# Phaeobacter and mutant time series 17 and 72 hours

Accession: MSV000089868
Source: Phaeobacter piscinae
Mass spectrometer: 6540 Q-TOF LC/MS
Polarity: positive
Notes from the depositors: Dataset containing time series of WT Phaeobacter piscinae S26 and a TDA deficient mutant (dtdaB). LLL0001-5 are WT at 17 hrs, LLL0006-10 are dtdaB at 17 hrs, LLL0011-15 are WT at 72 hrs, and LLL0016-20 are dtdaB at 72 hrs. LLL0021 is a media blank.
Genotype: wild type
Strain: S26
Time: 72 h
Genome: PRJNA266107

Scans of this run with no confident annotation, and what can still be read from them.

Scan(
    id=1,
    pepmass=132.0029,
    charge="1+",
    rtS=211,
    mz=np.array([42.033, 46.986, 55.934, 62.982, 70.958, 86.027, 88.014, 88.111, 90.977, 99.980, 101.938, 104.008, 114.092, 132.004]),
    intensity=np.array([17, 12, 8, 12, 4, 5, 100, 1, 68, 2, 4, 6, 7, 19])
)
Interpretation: Likely inorganic or metal-containing ion. A better scan would help confirm this.

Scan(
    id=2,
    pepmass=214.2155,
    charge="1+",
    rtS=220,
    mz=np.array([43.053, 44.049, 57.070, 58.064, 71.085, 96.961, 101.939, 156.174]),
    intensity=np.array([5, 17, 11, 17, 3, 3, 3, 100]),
    ion=["C3H7+", "C2H6N+", "C4H9+ from *CCCC", "C3H8N+", "", "", "", "C10H22N+ from *C(C)NCCCCCCCC"]
)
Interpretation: Likely 4-(octylamino)pentan-2-one, CCCCCCCCNC(C)CC(C)=O (C13H27NO, [M+H]+).
Ranked candidates for C13H27NO [M+H]+: 4-(octylamino)pentan-2-one, CCCCCCCCNC(C)CC(C)=O, p=0.77; something else, p=0.23

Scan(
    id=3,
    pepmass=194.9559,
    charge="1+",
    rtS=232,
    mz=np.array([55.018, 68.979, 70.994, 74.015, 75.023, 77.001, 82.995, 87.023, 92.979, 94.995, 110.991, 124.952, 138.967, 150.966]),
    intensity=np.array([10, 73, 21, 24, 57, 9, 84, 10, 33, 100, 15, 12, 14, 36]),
    ion=["", "", "", "", "", "", "", "", "", "C5H3S+ loss of C3O2S", "", "", "", ""]
)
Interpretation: Best ion formula, uncertain: C8H3O2S2+.

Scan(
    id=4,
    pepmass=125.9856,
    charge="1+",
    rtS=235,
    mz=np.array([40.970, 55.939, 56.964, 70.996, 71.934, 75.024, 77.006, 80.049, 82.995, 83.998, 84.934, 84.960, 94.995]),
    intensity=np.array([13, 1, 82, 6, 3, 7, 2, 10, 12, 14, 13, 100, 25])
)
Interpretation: Likely inorganic or metal-containing ion.

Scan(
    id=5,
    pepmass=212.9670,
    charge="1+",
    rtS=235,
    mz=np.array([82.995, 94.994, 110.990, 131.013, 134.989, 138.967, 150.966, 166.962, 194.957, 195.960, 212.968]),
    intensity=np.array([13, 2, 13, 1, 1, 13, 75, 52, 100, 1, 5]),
    ion=["C4H3S+", "", "C5H3OS+", "", "", "", "", "", "", "", "C8H5O3S2+ (precursor)"]
)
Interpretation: [M+H]+ of C8H4O3S2; best candidate, uncertain: Tropodithietic Acid, O=C(O)c1c(=O)cccc2ssc12. Class: Tropones.
Ranked candidates for C8H4O3S2 [M+H]+: Tropodithietic Acid, O=C(O)c1c(=O)cccc2ssc12, p=0.62; Thiotropocin, O=c1osc2c(=S)cccc(O)c12, p=0.03; O=C(O)c1csc2sccc2c1=O (in silico), p=0.03; something else, p=0.32

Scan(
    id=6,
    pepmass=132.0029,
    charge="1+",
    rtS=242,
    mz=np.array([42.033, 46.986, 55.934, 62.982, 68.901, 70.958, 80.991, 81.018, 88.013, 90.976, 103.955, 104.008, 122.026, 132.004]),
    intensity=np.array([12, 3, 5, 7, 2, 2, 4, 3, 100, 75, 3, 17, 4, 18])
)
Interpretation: Likely inorganic or metal-containing ion. A better scan would help confirm this.

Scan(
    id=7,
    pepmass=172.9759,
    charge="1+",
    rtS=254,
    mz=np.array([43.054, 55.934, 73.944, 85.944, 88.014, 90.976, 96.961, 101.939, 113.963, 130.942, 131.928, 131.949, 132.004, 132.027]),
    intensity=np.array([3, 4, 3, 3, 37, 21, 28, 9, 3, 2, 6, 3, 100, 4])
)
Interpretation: Likely inorganic or metal-containing ion. A better scan would help confirm this.

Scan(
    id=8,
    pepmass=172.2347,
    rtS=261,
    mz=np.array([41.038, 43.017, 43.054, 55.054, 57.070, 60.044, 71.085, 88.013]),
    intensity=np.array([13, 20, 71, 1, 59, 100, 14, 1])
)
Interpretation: Unknown.

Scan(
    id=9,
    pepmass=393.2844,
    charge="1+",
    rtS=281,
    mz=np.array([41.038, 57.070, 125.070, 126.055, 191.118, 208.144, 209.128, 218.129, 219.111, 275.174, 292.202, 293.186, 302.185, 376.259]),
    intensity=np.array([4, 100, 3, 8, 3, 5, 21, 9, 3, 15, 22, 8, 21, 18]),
    ion=["", "C4H9+ from *C(C)(C)C", "", "C6H8NO2+", "", "C11H18N3O+", "C11H17N2O2+", "C12H16N3O+", "", "C16H23N2O2+ from *c1cc(NC(=O)C(C)(C)C)cc(NC(=O)C(C)(C)C)c1", "C16H26N3O2+ from *Nc1cc(NC(=O)C(C)(C)C)cc(NC(=O)C(C)(C)C)c1", "C16H25N2O3+", "C19H26O3+•", "C21H34N3O3+ loss of NH3"]
)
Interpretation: Likely CC(C)(C)C(=O)Nc1cc(NC(=O)C(C)(C)C)cc(NC(=O)C(C)(C)C)c1 (C21H33N3O3, [M+NH4]+).
Ranked candidates for C21H33N3O3 [M+NH4]+: CC(C)(C)C(=O)Nc1cc(NC(=O)C(C)(C)C)cc(NC(=O)C(C)(C)C)c1, p=0.71; CC(C)(C)C(=O)Nc1cccc(NC(=O)C(C)(C)C)c1NC(=O)C(C)(C)C, p=0.04; something else, p=0.25

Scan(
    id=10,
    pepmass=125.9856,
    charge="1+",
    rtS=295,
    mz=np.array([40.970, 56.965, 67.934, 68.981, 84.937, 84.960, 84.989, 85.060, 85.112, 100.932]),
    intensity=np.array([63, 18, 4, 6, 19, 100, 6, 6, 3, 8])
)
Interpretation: Likely inorganic or metal-containing ion.

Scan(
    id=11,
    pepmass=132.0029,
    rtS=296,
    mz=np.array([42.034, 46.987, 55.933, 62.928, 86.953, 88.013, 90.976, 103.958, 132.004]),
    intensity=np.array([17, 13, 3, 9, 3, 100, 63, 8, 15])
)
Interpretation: Likely inorganic or metal-containing ion. A better scan would help confirm this.

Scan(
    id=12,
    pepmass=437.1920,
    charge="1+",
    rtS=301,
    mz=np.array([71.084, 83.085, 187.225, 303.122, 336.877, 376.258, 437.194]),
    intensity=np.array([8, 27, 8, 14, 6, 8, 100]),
    ion=["", "C6H11+", "", "", "", "", "C24H30NaO6+ (precursor)"]
)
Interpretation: Best ion formula, uncertain: C24H30NaO6+. A better scan would help confirm this.

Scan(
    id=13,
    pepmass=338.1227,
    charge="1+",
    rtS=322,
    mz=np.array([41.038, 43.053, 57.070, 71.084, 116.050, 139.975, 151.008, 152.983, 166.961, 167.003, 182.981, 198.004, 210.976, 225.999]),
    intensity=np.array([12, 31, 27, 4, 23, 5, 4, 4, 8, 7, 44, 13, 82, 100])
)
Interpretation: Candidate ion formulas, none certain: C17H24NO2S2+ (score 0.53, explains 95%). Top candidate: [M+H]+ of C17H23NO2S2. Assuming C17H24NO2S2+: assigned ions: 225.999 C9H8NO2S2+, 198.004 C8H8NOS2+, 116.050 C8H6N+, 57.070 C4H9+, 43.053 C3H7+, 41.038 C3H5+.

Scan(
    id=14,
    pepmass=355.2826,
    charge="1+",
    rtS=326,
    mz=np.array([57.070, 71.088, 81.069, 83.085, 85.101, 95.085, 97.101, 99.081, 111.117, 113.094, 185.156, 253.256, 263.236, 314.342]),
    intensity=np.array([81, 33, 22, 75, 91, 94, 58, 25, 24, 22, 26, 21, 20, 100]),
    ion=["C4H9+", "", "C6H9+", "C6H11+", "C6H13+", "C7H11+", "C7H13+", "C6H11O+", "C8H15+", "", "", "", "C18H31O+ loss of C3H8O3", ""]
)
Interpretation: Best ion formula, uncertain: C21H39O4+.

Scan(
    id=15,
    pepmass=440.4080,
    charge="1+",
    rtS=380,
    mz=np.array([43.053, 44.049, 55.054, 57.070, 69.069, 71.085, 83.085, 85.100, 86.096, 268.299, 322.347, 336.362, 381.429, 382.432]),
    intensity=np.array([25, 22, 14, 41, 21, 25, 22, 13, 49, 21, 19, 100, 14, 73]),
    ion=["C3H7+", "C2H6N+", "C4H7+", "C4H9+", "C5H9+", "C5H11+", "C6H11+", "C6H13+", "C5H12N+", "C18H38N+", "C22H44N+", "C23H46N+", "", ""]
)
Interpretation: C27H54NO3+; most likely C27H53NO3 as [M+H]+. No structure assigned.

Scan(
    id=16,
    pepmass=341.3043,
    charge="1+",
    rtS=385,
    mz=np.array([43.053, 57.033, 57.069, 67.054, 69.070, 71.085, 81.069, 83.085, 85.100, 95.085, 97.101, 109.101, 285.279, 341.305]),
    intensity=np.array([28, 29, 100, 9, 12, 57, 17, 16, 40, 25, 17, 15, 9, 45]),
    ion=["C3H7+", "C3H5O+", "C4H9+", "C5H7+", "C5H9+", "C5H11+", "C6H9+", "C6H11+", "C6H13+", "C7H11+", "C7H13+", "C8H13+", "C18H37O2+ loss of C3H4O", "C21H41O3+ (precursor)"]
)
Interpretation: Likely the lipid MG 18:0 (C21H42O4, [M+H-H2O]+).

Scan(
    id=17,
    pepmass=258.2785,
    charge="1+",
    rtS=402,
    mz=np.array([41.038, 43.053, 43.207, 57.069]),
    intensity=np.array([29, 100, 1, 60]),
    ion=["C3H5+", "C3H7+", "", "C4H9+"]
)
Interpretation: The ion is C16H36NO+.

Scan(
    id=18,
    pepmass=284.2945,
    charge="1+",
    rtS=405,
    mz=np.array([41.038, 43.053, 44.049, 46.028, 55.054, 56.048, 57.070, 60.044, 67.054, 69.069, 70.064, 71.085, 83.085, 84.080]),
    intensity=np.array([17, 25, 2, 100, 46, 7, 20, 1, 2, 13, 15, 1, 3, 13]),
    ion=["C3H5+", "C3H7+", "", "CH4NO+", "C4H7+", "C3H6N+", "C4H9+", "", "", "C5H9+", "C4H8N+", "", "", "C5H10N+"]
)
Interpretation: Best ion formula, uncertain: C18H38NO+. A better scan would help confirm this.
Ranked candidates for C18H37NO [M+H]+: Dodecanamide, N-hexyl-, CCCCCCCCCCCC(=O)NCCCCCC, p=0.30; N-hexadecylacetamide, CCCCCCCCCCCCCCCCNC(C)=O, p=0.03; something else, p=0.67

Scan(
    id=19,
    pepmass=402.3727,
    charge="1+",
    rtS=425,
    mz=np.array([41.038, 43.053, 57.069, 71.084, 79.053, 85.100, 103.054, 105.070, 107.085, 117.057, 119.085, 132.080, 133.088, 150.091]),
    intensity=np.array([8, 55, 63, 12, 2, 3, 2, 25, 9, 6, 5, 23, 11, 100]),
    ion=["C3H5+", "", "C4H9+", "C5H11+", "", "", "", "C8H9+", "C8H11+", "", "C9H11+", "C9H10N+", "", "C9H12NO+"]
)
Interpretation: Best ion formula, uncertain: C27H48NO+.

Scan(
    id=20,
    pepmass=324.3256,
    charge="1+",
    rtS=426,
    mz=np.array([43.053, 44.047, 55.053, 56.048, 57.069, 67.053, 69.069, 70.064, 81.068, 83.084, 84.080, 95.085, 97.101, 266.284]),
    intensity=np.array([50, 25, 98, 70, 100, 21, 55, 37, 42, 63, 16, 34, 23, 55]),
    ion=["C3H7+", "", "C4H7+", "", "C4H9+", "C5H7+", "C5H9+", "C4H8N+", "", "", "C5H10N+", "C7H11+", "C7H13+", "C18H36N+ loss of C3H6O"]
)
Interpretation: Best ion formula, uncertain: C21H42NO+.

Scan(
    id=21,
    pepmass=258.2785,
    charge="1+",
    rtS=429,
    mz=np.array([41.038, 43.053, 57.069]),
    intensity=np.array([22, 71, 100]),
    ion=["C3H5+", "C3H7+", "C4H9+"]
)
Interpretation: The ion is C16H36NO+.

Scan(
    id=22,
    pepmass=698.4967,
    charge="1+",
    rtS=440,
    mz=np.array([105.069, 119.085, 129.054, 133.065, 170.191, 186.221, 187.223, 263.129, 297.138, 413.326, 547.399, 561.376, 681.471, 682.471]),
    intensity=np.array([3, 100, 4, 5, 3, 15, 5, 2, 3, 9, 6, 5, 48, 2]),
    ion=["", "C9H11+", "", "C9H9O+", "", "C12H28N+", "", "", "", "C24H45O5+", "C33H55O6+", "C33H53O7+", "C42H65O7+ loss of NH3", ""]
)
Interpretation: Best ion formula, uncertain: C42H68NO7+.
Ranked candidates for C42H64O7 [M+NH4]+: CCCCCCCCCCCCCCCCCC(=O)OCC(O)C1OC(c2ccc(C)c(C)c2)OC2COC(c3ccc(C)c(C)c3)OC21, p=0.33; something else, p=0.67

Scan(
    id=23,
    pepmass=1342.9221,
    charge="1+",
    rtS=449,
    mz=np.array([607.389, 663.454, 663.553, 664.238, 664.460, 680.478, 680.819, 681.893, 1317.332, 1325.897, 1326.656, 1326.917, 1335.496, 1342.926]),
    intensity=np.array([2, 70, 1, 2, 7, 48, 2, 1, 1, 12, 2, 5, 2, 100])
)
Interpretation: The ion is C84H130NO8P2+. Another ion of the same compound would help confirm this. Some main peaks are unassigned, so the spectrum may be mixed.

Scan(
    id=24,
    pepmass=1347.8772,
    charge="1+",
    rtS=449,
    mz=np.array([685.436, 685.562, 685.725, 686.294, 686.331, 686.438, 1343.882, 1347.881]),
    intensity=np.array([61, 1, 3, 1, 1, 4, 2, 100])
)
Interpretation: The ion is C84H126NaO8P2+. Another ion of the same compound would help confirm this.

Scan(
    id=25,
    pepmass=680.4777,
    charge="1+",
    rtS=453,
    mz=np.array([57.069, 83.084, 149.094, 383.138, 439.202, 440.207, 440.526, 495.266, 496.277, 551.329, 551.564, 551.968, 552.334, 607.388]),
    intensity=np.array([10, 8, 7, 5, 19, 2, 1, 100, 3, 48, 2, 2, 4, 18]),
    ion=["C4H9+", "", "", "C22H24O4P+", "C26H32O4P+", "", "", "C30H40O4P+", "", "C34H48O4P+", "", "", "", "C38H56O4P+ loss of C4H11N"]
)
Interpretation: [M+NH4]+ of C42H63O4P; a weak lead is Tris(2,4-di-tert-butylphenyl)phosphate, CC(C)(C)c1ccc(OP(=O)(Oc2ccc(C(C)(C)C)cc2C(C)(C)C)Oc2ccc(C(C)(C)C)cc2C(C)(C)C)c(C(C)(C)C)c1 or something close to it.
Ranked candidates for C42H63O4P [M+NH4]+: Tris(2,4-di-tert-butylphenyl)phosphate, CC(C)(C)c1ccc(OP(=O)(Oc2ccc(C(C)(C)C)cc2C(C)(C)C)Oc2ccc(C(C)(C)C)cc2C(C)(C)C)c(C(C)(C)C)c1, p=0.45; tris(3,5-ditert-butylphenyl) phosphate, CC(C)(C)c1cc(OP(=O)(Oc2cc(C(C)(C)C)cc(C(C)(C)C)c2)Oc2cc(C(C)(C)C)cc(C(C)(C)C)c2)cc(C(C)(C)C)c1, p=0.03; something else, p=0.52

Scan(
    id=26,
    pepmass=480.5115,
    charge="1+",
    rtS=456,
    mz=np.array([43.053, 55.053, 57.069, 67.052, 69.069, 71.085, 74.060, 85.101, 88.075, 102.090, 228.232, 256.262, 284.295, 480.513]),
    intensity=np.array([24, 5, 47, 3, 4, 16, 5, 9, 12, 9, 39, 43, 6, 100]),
    ion=["C3H7+", "", "C4H9+", "", "C5H9+", "C5H11+", "C3H8NO+", "C6H13+", "C4H10NO+", "C5H12NO+", "C14H30NO+", "C16H34NO+", "C18H38NO+", "C32H66NO+ (precursor)"]
)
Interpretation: Best ion formula, uncertain: C32H66NO+. A better scan would help confirm this.
Ranked candidates for C32H65NO [M+H]+: N-octadecyltetradecanamide, CCCCCCCCCCCCCCCCCCNC(=O)CCCCCCCCCCCCC, p=0.24; N-hexadecylhexadecanamide, CCCCCCCCCCCCCCCCNC(=O)CCCCCCCCCCCCCCC, p=0.17; something else, p=0.59

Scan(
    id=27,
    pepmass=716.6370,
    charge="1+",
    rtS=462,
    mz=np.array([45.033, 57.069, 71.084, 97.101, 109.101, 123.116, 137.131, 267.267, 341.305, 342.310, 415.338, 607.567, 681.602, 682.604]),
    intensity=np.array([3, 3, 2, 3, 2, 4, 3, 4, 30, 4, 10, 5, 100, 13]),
    ion=["", "", "", "", "", "C9H15+", "", "C18H35O+", "C21H41O3+", "", "C24H47O5+", "C39H75O4+", "C42H81O6+ loss of H2O + NH3", ""]
)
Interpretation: [M+NH4]+ of C42H82O7; a weak lead is CCCCCCCCCCCCCCCCCC(=O)OCC(O)COCC(CO)OC(=O)CCCCCCCCCCCCCCCCC or something close to it. Class: Glycerolipids.
Ranked candidates for C42H82O7 [M+NH4]+: CCCCCCCCCCCCCCCCCC(=O)OCC(O)COCC(O)COC(=O)CCCCCCCCCCCCCCCCC, p=0.12; CCCCCCCCCCCCCCCCCC(=O)OCC(COCC(O)CO)OC(=O)CCCCCCCCCCCCCCCCC, p=0.07; CCCCCCCCCCCCCCCCCC(=O)OC(CO)COCC(CO)OC(=O)CCCCCCCCCCCCCCCCC, p=0.06; CCCCCCCCCCCCCCCCCC(=O)OCC(O)COCC(CO)OC(=O)CCCCCCCCCCCCCCCCC, p=0.04; CCCCCCCCCCCCCCCCCC(=O)OCC(COC(=O)CCCCCCCCCCCCCCCCC)OCC(O)CO (in silico), p=0.03; something else, p=0.68

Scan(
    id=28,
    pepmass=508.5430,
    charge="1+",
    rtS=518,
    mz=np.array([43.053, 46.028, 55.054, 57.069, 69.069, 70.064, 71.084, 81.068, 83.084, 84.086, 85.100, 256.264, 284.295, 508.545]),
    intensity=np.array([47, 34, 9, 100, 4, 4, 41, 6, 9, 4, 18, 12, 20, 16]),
    ion=["C3H7+", "CH4NO+", "C4H7+", "C4H9+", "C5H9+", "C4H8N+", "C5H11+", "", "C6H11+", "", "C6H13+", "C16H34NO+", "C18H38NO+", "C34H70NO+ (precursor)"]
)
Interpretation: C34H70NO+; most likely C34H69NO as [M+H]+. No structure assigned.

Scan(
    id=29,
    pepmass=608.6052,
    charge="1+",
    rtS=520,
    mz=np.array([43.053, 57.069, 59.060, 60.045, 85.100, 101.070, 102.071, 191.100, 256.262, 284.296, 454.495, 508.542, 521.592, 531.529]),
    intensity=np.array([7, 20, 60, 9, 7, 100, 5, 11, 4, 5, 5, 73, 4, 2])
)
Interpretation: Low-mass fragments fit 101.070 C4H9N2O+, 60.045 C2H6NO+, 59.060 C2H7N2+, 57.069 C4H9+, 43.053 C3H7+.
